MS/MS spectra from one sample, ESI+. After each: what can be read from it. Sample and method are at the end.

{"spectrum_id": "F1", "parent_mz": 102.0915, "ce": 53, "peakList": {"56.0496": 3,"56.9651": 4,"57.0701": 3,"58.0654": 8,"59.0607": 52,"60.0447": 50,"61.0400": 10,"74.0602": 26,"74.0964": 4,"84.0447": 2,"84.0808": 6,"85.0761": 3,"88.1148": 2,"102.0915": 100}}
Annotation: The ion is C5H12NO+. It comes off at 1886 s.
Peak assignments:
- 56.0496 = C3H6N+
- 57.0701 = C4H9+
- 58.0654 = C3H8N+
- 60.0447 = C2H6NO+
- 74.0602 = C3H8NO+
- 74.0964 = C4H12N+
- 84.0808 = C5H10N+
- 102.0915 = C5H12NO+ (precursor)

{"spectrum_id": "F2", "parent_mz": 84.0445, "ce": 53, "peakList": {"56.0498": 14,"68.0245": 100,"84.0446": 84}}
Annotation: The ion is C4H6NO+. Possibly formed in the source. It comes off at 1865 s.

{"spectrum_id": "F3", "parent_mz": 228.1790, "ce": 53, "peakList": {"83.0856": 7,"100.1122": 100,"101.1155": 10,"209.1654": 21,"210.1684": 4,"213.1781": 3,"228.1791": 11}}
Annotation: [M+H]+ of C12H22N2O2; best candidate, uncertain: 1,8-diazacyclotetradecane-2,7-dione, O=C1CCCCC(=O)NCCCCCCN1. The selected precursor is its M+1 isotope peak. It comes off at 1858 s.

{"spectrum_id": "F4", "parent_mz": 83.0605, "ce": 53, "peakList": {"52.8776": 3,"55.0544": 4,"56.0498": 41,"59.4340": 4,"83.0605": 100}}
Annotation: Likely formula C4H6N2 ([M+H]+, ion C4H7N2+). Likely class: Azoles. It comes off at 1892 s.
Possible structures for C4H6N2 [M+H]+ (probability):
- Fomepizole, Cc1cn[nH]c1 (33%)
- 4-methylimidazole, Cc1cnc[nH]1 (6%)
- N-methylpyrazole, Cn1cccn1 (3%)
- something else (58%)
Peak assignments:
- 56.0498 = C3H6N+
- 83.0605 = C4H7N2+ (precursor)

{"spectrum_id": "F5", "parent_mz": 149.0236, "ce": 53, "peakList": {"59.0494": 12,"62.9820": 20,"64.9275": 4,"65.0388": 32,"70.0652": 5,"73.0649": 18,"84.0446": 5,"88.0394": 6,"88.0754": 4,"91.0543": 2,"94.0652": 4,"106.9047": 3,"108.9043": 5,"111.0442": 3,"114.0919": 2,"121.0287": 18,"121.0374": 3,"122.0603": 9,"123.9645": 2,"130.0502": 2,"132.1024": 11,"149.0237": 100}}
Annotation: Mass differences fit CO to 121.0287. Small ions: 88.0394 C3H6NO2+, 84.0446 C4H6NO+, 70.0652 C4H8N+. Possible markers: 84.0446 (glutamate or glutamine fragment), 70.0652 (proline immonium). The spectrum may be mixed. It comes off at 1863 s.

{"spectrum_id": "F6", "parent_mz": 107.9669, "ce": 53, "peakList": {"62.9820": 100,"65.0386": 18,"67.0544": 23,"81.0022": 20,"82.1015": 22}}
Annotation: Unknown. It comes off at 1868 s.

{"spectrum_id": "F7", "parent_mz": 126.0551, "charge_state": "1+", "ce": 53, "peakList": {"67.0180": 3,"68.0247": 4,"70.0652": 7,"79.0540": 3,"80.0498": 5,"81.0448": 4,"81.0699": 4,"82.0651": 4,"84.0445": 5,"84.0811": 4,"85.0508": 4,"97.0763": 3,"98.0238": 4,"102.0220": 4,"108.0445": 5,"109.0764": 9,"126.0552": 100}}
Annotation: The ion is C6H8NO2+. It comes off at 1868 s.

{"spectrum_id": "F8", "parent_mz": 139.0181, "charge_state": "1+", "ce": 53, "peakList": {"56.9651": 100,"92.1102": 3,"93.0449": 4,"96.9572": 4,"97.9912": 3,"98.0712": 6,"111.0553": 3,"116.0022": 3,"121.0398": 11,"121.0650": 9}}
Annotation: Unknown. It comes off at 1862 s.

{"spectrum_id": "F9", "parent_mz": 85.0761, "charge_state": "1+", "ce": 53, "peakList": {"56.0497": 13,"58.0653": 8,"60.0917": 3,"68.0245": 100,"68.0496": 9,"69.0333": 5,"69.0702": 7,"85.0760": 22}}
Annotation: Likely formula C4H8N2 ([M+H]+, ion C4H9N2+). It comes off at 1892 s.

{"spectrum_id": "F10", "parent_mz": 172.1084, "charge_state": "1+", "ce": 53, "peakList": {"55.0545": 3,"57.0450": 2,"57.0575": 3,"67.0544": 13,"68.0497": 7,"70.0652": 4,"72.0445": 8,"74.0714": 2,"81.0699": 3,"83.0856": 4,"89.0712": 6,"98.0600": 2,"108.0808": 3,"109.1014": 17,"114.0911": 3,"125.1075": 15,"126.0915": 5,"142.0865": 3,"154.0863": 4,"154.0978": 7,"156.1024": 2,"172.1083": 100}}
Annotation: Best ion formula, uncertain: C7H14N3O2+. It comes off at 1868 s.
Peak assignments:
- 55.0545 = C4H7+
- 57.0450 = C2H5N2+
- 67.0544 = C5H7+
- 68.0497 = C4H6N+
- 70.0652 = C4H8N+
- 72.0445 = C3H6NO+
- 81.0699 = C6H9+
- 83.0856 = C6H11+
- 89.0712 = C3H9N2O+
- 98.0600 = C5H8NO+
- 114.0911 = C6H12NO+
- 154.0978 = C7H12N3O+
- 172.1083 = C7H14N3O2+ (precursor)

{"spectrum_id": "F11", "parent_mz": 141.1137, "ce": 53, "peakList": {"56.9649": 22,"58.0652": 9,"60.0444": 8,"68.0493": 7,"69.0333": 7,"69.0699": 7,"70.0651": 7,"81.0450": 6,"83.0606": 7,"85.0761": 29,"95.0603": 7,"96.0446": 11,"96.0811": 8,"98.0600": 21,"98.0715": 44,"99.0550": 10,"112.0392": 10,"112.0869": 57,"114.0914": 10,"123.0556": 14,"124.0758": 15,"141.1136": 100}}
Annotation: Likely formula C6H12N4 ([M+H]+, ion C6H13N4+). This spectrum alone may not be enough to confirm it. It comes off at 1882 s.
Possible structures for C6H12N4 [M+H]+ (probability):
- Methenamine, C1N2CN3CN1CN(C2)C3 (47%)
- 1,3,5,7-tetrazatricyclo[5.1.1.13,5]decane, C1N2CN1CN1CN(C1)C2 (8%)
- 1,2,3,4,5,6,7,8-octahydropyrazino[2,3-b]pyrazine, C1CNC2=C(N1)NCCN2 (4%)
- 1,3,5-triazatricyclo[3.3.1.03,7]nonan-7-amine, NC12CN3CN(CN1C3)C2 (3%)
- something else (38%)
Peak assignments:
- 58.0652 = C3H8N+
- 68.0493 = C4H6N+
- 70.0651 = C4H8N+
- 81.0450 = C4H5N2+
- 83.0606 = C4H7N2+
- 85.0761 = C4H9N2+
- 95.0603 = C5H7N2+
- 98.0715 = C4H8N3+
- 112.0869 = C5H10N3+
- 141.1136 = C6H13N4+ (precursor)

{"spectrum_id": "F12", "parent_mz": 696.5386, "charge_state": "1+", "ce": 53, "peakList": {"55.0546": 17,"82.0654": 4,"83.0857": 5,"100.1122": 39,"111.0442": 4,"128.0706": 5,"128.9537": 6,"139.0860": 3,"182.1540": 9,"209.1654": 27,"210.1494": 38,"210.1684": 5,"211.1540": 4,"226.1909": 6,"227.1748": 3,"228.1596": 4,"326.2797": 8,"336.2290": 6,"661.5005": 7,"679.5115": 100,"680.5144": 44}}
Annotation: Tentatively O=C1CCCCC(=O)NCCCCCCNC(=O)CCCCC(=O)NCCCCCCNC(=O)CCCCC(=O)NCCCCCCN1 or a related isomer (C36H66N6O6, [M+NH4]+). It comes off at 1891 s.
Possible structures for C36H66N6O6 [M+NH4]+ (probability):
- O=C1CCCCC(=O)NCCCCCCNC(=O)CCCCC(=O)NCCCCCCNC(=O)CCCCC(=O)NCCCCCCN1 (41%)
- something else (59%)
Peak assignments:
- 55.0546 = C4H7+
- 83.0857 = C6H11+
- 100.1122 = C6H14N+
- 128.0706 = C6H10NO2+
- 182.1540 = C11H20NO+
- 209.1654 = C12H21N2O+
- 210.1494 = C12H20NO2+
- 226.1909 = C12H24N3O+
- 228.1596 = C12H22NO3+
- 336.2290 = C18H30N3O3+
- 661.5005 = C36H65N6O5+
- 679.5115 = C36H67N6O6+

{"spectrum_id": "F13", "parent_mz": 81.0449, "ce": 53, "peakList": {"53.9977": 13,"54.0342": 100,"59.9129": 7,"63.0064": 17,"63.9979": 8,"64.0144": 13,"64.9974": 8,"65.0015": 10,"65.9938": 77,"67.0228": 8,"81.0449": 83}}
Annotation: Likely formula C4H4N2 ([M+H]+, ion C4H5N2+). It comes off at 1862 s.

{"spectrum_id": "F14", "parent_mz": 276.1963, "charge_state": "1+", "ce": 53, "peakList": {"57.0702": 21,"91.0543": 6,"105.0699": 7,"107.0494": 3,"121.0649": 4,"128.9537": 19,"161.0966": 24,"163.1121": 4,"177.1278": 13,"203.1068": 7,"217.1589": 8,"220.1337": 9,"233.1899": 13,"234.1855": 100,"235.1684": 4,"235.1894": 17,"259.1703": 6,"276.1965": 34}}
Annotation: Likely formula C17H25NO2 ([M+H]+, ion C17H26NO2+). It comes off at 1888 s.
Peak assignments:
- 57.0702 = C4H9+
- 91.0543 = C7H7+
- 105.0699 = C8H9+
- 161.0966 = C11H13O+
- 177.1278 = C12H17O+
- 203.1068 = C13H15O2+
- 217.1589 = C15H21O+
- 220.1337 = C13H18NO2+
- 233.1899 = C16H25O+
- 234.1855 = C15H24NO+
- 259.1703 = C17H23O2+
- 276.1965 = C17H26NO2+ (precursor)

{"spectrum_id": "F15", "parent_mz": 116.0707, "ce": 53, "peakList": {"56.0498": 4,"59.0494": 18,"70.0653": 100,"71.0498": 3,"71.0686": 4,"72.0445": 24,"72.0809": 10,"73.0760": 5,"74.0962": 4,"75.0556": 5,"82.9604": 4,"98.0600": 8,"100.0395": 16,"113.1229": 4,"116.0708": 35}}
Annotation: [M+H]+ of C5H9NO2, probably Proline, O=C(O)C1CCCN1. Likely class: Carboxylic acids and derivatives. It comes off at 1871 s.
Possible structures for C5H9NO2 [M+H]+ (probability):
- Proline, O=C(O)C1CCCN1 (87%)
- something else (13%)
Peak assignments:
- 56.0498 = C3H6N+
- 59.0494 = C3H7O+
- 70.0653 = C4H8N+ pyrrolinium (proline/pyrrolidine immonium)
- 72.0445 = C3H6NO+
- 72.0809 = C4H10N+
- 98.0600 = C5H8NO+
- 100.0395 = C4H6NO2+
- 116.0708 = C5H10NO2+ (precursor)

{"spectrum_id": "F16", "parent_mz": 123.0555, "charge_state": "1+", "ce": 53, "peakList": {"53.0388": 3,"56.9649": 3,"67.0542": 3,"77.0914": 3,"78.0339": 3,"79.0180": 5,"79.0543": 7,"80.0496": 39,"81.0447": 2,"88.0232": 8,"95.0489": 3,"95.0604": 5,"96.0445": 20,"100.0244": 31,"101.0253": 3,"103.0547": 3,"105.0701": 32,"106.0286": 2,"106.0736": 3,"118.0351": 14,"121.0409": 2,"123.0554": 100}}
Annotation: [M+H]+ of C6H6N2O; best candidate, uncertain: Nicotinamide, NC(=O)c1cccnc1. The spectrum may be mixed. It comes off at 1892 s.

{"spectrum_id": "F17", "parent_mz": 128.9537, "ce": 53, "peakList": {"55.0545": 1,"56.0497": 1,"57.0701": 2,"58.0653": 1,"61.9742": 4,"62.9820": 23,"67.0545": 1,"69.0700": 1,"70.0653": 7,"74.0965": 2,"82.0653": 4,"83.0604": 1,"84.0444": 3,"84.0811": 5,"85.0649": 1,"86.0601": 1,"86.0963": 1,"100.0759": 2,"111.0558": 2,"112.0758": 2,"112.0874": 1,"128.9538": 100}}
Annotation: Unknown. It comes off at 1895 s.

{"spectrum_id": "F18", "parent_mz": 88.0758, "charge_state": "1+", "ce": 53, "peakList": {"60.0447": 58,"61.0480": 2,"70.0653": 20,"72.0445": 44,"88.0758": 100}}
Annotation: Likely formula C4H9NO ([M+H]+, ion C4H10NO+). This scan alone may not settle the call. It comes off at 1895 s.
Possible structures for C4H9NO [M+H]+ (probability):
- Dimethylacetamide, CC(=O)N(C)C (34%)
- N-methoxy-N-methylethenamine, C=CN(C)OC (9%)
- 4-aminobutan-2-one, CC(=O)CCN (7%)
- something else (50%)
Peak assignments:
- 60.0447 = C2H6NO+
- 70.0653 = C4H8N+
- 72.0445 = C3H6NO+
- 88.0758 = C4H10NO+ (precursor)

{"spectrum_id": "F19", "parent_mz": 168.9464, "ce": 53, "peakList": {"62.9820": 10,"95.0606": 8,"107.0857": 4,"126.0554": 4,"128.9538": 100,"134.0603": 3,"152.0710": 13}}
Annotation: No annotation. It comes off at 1859 s.

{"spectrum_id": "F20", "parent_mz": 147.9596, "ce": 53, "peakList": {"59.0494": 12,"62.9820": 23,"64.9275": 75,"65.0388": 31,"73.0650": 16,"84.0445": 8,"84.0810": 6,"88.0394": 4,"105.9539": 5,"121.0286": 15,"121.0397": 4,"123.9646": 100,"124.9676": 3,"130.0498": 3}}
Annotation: No confident match or formula. It comes off at 1860 s.

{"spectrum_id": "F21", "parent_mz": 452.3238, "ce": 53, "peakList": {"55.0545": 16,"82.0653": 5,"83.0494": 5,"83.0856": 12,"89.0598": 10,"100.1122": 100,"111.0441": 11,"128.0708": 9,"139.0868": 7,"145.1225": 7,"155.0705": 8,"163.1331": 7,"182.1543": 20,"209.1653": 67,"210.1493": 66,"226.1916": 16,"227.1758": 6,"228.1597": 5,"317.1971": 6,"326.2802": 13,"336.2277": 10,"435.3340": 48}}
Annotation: Tentative formulas, best first: C23H42N5O4+ (89% of fragment height). Small ions: 163.1331 C8H19O3+, 155.0705 C8H11O3+, 145.1225 C8H17O2+, 139.0868 C7H11N2O+, 128.0708 C6H10NO2+, 111.0441 C6H7O2+, 100.1122 C6H14N+, 89.0598 C4H9O2+, 83.0856 C6H11+, 55.0545 C4H7+. It comes off at 1894 s.

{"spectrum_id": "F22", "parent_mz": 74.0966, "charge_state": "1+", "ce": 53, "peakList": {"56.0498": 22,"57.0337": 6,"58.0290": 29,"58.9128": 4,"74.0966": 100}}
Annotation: Best ion formula, uncertain: C4H12N+. It comes off at 1865 s.

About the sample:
Source given for the study: Mus musculus
Acquired on: Thermo Q Exactive Orbitrap
Sample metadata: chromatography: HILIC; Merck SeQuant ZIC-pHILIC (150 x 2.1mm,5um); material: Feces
Study: Human to mouse microbiota transfer model demonstrates disease-modifying effects of the short-chain fatty acid biotherapy modified microbiota
